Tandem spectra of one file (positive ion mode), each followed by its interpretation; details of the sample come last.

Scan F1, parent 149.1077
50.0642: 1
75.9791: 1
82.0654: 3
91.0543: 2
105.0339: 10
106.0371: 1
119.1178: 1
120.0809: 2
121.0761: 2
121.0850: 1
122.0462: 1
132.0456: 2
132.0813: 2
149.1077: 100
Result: Ion formula C9H13N2+; adduct and structure open. This scan alone may not settle the call. tR 43 s.

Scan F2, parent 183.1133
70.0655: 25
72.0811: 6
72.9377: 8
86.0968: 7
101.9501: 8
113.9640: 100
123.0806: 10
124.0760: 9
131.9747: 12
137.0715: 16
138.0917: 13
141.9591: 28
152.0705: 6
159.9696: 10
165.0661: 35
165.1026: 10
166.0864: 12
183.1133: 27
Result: Tentative composition C9H15N2O2+. This scan alone may not settle the call. Some main peaks are unassigned, so the spectrum may be mixed. tR 43 s.

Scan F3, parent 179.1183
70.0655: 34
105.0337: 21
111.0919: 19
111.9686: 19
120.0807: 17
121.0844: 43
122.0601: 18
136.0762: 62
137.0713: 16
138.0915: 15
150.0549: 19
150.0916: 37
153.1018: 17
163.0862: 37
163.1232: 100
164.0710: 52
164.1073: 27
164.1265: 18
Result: Tentative composition C10H15N2O+. Confidence 0.76. tR 43 s.
Fragment ions: 163.0862 C9H11N2O+; 153.1018 C8H13N2O+; 150.0916 C9H12NO+; 138.0915 C8H12NO+; 137.0713 C7H9N2O+; 136.0762 C8H10NO+; 122.0601 C7H8NO+; 120.0807 C8H10N+; 111.0919 C6H11N2+; 105.0337 C7H5O+; 70.0655 C4H8N+

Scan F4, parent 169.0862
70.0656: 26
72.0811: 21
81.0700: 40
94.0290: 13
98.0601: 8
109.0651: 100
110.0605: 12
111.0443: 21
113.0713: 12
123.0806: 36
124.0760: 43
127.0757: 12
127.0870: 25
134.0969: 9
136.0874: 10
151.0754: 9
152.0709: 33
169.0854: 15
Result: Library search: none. No confident formula. Precursor loses C2H2O to 127.0757, CH2O2 to 123.0806, C2H4O2 to 109.0651. Low-mass fragments fit 136.0874 C7H10N3+, 134.0969 C9H12N+, 127.0870 C6H11N2O+, 127.0757 C7H11O2+, 124.0760 C7H10NO+, 123.0806 C8H11O+, 113.0713 C5H9N2O+, 111.0443 C6H7O2+, 110.0605 C6H8NO+, 109.0651 C7H9O+, 98.0601 C5H8NO+, 94.0290 C5H4NO+, 81.0700 C6H9+. tR 44 s.

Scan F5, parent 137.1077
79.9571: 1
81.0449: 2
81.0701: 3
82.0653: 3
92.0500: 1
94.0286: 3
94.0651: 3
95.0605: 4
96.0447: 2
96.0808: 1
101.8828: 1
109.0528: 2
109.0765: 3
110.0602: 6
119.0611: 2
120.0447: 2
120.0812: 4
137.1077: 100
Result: Likely formula C8H12N2 ([M+H]+, ion C8H13N2+). Confidence 0.74. tR 44 s.
Structure candidates for C8H12N2 [M+H]+, most likely first: 2-Isopropyl-5-methylpyrazine, Cc1cnc(C(C)C)cn1, p=27%; 2,3,5,6-Tetramethylpyrazine, Cc1nc(C)c(C)nc1C, p=17%; 2-ethyl-3,5-dimethylpyrazine, CCc1ncc(C)nc1C, p=5%; none of these, p=51%
Fragment ions: 137.1077 C8H13N2+ precursor; 120.0812 C8H10N+; 109.0765 C6H9N2+; 96.0808 C6H10N+; 95.0605 C5H7N2+; 94.0651 C6H8N+; 92.0500 C6H6N+; 82.0653 C5H8N+; 81.0701 C6H9+; 81.0449 C4H5N2+

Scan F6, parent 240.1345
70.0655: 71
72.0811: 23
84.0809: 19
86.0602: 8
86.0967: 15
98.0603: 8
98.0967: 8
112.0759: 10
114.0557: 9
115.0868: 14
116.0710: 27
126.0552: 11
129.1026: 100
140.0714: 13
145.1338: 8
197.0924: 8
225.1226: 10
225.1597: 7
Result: Ion formula C11H18N3O3+; adduct and structure open. This scan alone may not settle the call. Confidence 0.96. tR 44 s.
Fragment ions: 197.0924 C9H13N2O3+; 140.0714 C7H10NO2+; 129.1026 C6H13N2O+; 126.0552 C6H8NO2+; 116.0710 C5H10NO2+; 115.0868 C5H11N2O+; 114.0557 C5H8NO2+; 112.0759 C6H10NO+; 98.0967 C6H12N+; 98.0603 C5H8NO+; 86.0967 C5H12N+; 86.0602 C4H8NO+; 84.0809 C5H10N+; 72.0811 C4H10N+; 70.0655 C4H8N+

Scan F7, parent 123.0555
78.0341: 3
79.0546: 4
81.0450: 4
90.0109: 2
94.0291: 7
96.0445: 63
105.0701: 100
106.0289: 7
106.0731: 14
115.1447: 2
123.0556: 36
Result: Likely formula C6H6N2O ([M+H]+, ion C6H7N2O+). tR 44 s.

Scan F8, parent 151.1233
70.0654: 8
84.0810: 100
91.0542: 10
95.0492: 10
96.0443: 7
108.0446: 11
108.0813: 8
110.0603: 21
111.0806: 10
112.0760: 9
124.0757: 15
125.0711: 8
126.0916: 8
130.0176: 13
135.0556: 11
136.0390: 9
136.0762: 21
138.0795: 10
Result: Tentative composition C9H15N2+. Confidence 0.73. tR 44 s.
Fragment ions: 108.0813 C7H10N+; 91.0542 C7H7+; 84.0810 C5H10N+; 70.0654 C4H8N+

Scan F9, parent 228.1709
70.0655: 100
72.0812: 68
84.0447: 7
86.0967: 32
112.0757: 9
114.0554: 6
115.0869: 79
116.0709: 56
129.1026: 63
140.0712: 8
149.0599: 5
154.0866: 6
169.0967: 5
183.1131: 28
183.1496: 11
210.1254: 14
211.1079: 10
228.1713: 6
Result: Tentative composition C11H22N3O2+. Confidence 0.87. tR 46 s.
Fragment ions: 228.1713 C11H22N3O2+ precursor; 183.1496 C10H19N2O+; 183.1131 C9H15N2O2+; 169.0967 C8H13N2O2+; 154.0866 C8H12NO2+; 140.0712 C7H10NO2+; 129.1026 C6H13N2O+; 116.0709 C5H10NO2+; 115.0869 C5H11N2O+; 114.0554 C5H8NO2+; 112.0757 C6H10NO+; 86.0967 C5H12N+; 84.0447 C4H6NO+; 72.0812 C4H10N+; 70.0655 C4H8N+

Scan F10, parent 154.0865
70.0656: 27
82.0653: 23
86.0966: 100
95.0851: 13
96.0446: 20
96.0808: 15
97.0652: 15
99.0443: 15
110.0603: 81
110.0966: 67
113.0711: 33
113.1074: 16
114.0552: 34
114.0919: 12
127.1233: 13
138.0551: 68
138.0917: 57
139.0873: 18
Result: Tentative composition C8H12NO2+. Confidence 0.89. tR 46 s.
Fragment ions: 138.0551 C7H8NO2+; 114.0552 C5H8NO2+; 110.0966 C7H12N+; 110.0603 C6H8NO+; 99.0443 C5H7O2+; 97.0652 C6H9O+; 96.0808 C6H10N+; 96.0446 C5H6NO+; 95.0851 C7H11+; 82.0653 C5H8N+; 70.0656 C4H8N+

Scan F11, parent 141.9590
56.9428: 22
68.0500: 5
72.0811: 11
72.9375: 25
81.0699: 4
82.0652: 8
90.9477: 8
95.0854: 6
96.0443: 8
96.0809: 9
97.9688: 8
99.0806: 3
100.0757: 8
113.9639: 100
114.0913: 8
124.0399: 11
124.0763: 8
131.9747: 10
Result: Probably not a sample metabolite as such: iron adduct ion, FeC3H4NO2+. Confidence 0.97. tR 46 s.

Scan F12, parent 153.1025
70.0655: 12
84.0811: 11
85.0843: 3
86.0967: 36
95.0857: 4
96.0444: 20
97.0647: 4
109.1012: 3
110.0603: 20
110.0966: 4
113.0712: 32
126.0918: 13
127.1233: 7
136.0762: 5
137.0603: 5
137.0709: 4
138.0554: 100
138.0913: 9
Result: Ion formula C8H13N2O+; adduct and structure open. Confidence 0.95. tR 47 s.
Fragment ions: 137.0709 C7H9N2O+; 136.0762 C8H10NO+; 126.0918 C7H12NO+; 113.0712 C5H9N2O+; 110.0603 C6H8NO+; 96.0444 C5H6NO+; 95.0857 C7H11+; 86.0967 C5H12N+; 84.0811 C5H10N+; 70.0655 C4H8N+

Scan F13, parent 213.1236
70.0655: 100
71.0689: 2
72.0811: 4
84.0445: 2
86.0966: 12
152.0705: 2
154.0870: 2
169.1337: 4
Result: Tentatively Pro-Pro, O=C(O)C1CCCN1C(=O)C1CCCN1 or a related isomer (C10H16N2O3, [M+H]+). Confidence 0.56. tR 48 s.
Structure candidates for C10H16N2O3 [M+H]+, most likely first: Pro-Pro, O=C(O)C1CCCN1C(=O)C1CCCN1, p=56%; none of these, p=44%
Fragment ions: 86.0966 C5H12N+; 72.0811 C4H10N+; 70.0655 C4H8N+

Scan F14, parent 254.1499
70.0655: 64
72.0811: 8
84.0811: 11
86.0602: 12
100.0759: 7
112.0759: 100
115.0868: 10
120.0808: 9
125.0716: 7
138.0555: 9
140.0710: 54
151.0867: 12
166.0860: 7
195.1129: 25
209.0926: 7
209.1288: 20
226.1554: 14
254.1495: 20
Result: Likely formula C12H19N3O3 ([M+H]+, ion C12H20N3O3+). Confidence 0.88. tR 48 s.
Structure candidates for C12H19N3O3 [M+H]+, most likely first: CC(=O)N1CCCC1C(=O)N1CCCC1C(N)=O, p=49%; CC=C(NC(=O)C1CCCN1C(C)=O)C(=O)NC, p=3%; none of these, p=48%
Fragment ions: 254.1495 C12H20N3O3+ precursor; 226.1554 C11H20N3O2+; 209.1288 C11H17N2O2+; 209.0926 C10H13N2O3+; 195.1129 C10H15N2O2+; 166.0860 C9H12NO2+; 151.0867 C8H11N2O+; 140.0710 C7H10NO2+; 138.0555 C7H8NO2+; 125.0716 C6H9N2O+; 120.0808 C8H10N+; 115.0868 C5H11N2O+; 112.0759 C6H10NO+; 100.0759 C5H10NO+; 86.0602 C4H8NO+; 84.0811 C5H10N+; 72.0811 C4H10N+; 70.0655 C4H8N+

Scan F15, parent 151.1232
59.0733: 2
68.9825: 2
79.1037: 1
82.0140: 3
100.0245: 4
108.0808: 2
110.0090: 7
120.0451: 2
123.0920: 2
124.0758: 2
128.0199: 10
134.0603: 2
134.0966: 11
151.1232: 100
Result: Ion formula C9H15N2+; adduct and structure open. tR 49 s.

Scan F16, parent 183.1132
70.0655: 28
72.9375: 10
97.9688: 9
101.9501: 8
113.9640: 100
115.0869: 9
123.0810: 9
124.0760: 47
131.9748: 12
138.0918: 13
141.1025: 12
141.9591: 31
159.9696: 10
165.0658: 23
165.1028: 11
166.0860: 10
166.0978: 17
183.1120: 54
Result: Tentative composition C9H15N2O2+. This scan alone may not settle the call. Some main peaks are unassigned, so the spectrum may be mixed. tR 49 s.

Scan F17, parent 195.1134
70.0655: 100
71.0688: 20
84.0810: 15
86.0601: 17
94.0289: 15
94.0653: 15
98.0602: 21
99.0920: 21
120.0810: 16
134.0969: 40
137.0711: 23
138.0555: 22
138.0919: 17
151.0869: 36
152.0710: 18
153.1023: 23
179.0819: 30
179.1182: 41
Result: Likely formula C10H14N2O2 ([M+H]+, ion C10H15N2O2+). Confidence 0.76. tR 49 s.
Structure candidates for C10H14N2O2 [M+H]+, most likely first: O=C1C2CCCN2C(=O)C2CCCN12, p=33%; none of these, p=67%
Fragment ions: 179.0819 C9H11N2O2+; 153.1023 C8H13N2O+; 152.0710 C8H10NO2+; 151.0869 C8H11N2O+; 138.0919 C8H12NO+; 138.0555 C7H8NO2+; 137.0711 C7H9N2O+; 134.0969 C9H12N+; 120.0810 C8H10N+; 99.0920 C5H11N2+; 98.0602 C5H8NO+; 94.0653 C6H8N+; 94.0289 C5H4NO+; 86.0601 C4H8NO+; 84.0810 C5H10N+; 70.0655 C4H8N+

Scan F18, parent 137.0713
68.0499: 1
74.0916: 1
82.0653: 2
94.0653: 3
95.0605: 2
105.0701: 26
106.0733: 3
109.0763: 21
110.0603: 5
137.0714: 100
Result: Ion formula C7H9N2O+; adduct and structure open. Confidence 0.98. tR 50 s.
Fragment ions: 137.0714 C7H9N2O+ precursor; 110.0603 C6H8NO+; 109.0763 C6H9N2+; 95.0605 C5H7N2+; 94.0653 C6H8N+; 82.0653 C5H8N+; 68.0499 C4H6N+

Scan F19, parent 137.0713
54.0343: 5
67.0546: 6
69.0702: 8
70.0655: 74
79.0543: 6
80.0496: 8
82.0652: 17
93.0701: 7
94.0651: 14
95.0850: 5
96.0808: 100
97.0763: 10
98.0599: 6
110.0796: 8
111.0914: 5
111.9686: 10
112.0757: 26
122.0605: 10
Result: Tentative composition C7H9N2O+. Some main peaks are unassigned, so the spectrum may be mixed. tR 50 s.

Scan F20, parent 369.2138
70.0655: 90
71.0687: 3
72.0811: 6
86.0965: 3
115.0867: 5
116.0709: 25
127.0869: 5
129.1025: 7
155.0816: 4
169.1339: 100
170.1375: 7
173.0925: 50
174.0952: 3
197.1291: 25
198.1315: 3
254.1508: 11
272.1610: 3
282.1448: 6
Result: Likely Pro-Val-Gly-Pro, CC(C)C(NC(=O)C1CCCN1)C(=O)NCC(=O)N1CCCC1C(=O)O or a close isomer (C17H28N4O5, [M+H]+). Confidence 0.73. tR 50 s.
Structure candidates for C17H28N4O5 [M+H]+, most likely first: Pro-Val-Gly-Pro, CC(C)C(NC(=O)C1CCCN1)C(=O)NCC(=O)N1CCCC1C(=O)O, p=73%; none of these, p=27%
Fragment ions: 282.1448 C13H20N3O4+; 254.1508 C12H20N3O3+; 197.1291 C10H17N2O2+; 173.0925 C7H13N2O3+; 169.1339 C9H17N2O+; 155.0816 C7H11N2O2+; 129.1025 C6H13N2O+; 127.0869 C6H11N2O+; 116.0709 C5H10NO2+; 115.0867 C5H11N2O+; 72.0811 C4H10N+; 70.0655 C4H8N+

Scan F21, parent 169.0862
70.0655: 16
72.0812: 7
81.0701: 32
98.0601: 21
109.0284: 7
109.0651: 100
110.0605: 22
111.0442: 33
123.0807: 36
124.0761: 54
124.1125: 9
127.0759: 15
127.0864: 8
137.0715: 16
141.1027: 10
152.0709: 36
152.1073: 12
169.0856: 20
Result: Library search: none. No confident formula. Precursor loses C2H2O to 127.0759, CH2O2 to 123.0807, C2H4O2 to 109.0651. Low-mass fragments fit 137.0715 C7H9N2O+, 127.0759 C7H11O2+, 124.0761 C7H10NO+, 123.0807 C8H11O+, 111.0442 C6H7O2+, 110.0605 C6H8NO+, 109.0651 C7H9O+, 109.0284 C6H5O2+, 98.0601 C5H8NO+, 81.0701 C6H9+. tR 51 s.

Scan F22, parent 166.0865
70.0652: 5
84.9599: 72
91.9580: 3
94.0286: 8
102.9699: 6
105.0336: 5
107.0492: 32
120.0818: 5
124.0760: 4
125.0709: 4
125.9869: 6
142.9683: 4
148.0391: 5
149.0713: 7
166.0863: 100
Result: Ion formula C9H12NO2+; adduct and structure open. Possibly formed in the source. tR 51 s.

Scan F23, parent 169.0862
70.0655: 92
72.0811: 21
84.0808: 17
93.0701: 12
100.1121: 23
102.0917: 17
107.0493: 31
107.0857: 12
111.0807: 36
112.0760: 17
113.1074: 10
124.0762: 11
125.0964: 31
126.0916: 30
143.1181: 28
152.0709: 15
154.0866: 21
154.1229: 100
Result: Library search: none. No confident formula. Precursor loses CO2 to 125.0964. Low-mass fragments fit 125.0964 C8H13O+, 124.0762 C7H10NO+, 112.0760 C6H10NO+, 111.0807 C7H11O+, 107.0857 C8H11+, 107.0493 C7H7O+, 93.0701 C7H9+. tR 51 s.

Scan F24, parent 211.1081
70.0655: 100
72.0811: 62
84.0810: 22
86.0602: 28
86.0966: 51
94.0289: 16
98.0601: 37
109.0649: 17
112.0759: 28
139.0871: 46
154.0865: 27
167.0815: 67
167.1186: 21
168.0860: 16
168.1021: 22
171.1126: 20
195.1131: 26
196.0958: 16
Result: Likely formula C10H14N2O3 ([M+H]+, ion C10H15N2O3+). This scan alone may not settle the call. Confidence 0.82. tR 51 s.
Fragment ions: 168.1021 C9H14NO2+; 167.1186 C9H15N2O+; 167.0815 C8H11N2O2+; 154.0865 C8H12NO2+; 139.0871 C7H11N2O+; 112.0759 C6H10NO+; 109.0649 C7H9O+; 98.0601 C5H8NO+; 94.0289 C5H4NO+; 86.0966 C5H12N+; 86.0602 C4H8NO+; 84.0810 C5H10N+; 72.0811 C4H10N+; 70.0655 C4H8N+

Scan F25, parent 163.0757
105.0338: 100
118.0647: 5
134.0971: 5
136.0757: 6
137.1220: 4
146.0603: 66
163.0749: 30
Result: Tentative composition C10H11O2+. Possibly formed in the source. Confidence 0.85. tR 52 s.
Fragment ions: 163.0749 C10H11O2+ precursor; 105.0338 C7H5O+

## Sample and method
Species: Homo sapiens
Instrument: Q Exactive
Sample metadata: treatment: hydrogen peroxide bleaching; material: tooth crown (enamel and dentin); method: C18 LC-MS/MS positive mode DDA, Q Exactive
Title: phase 3 300 human teeth samples
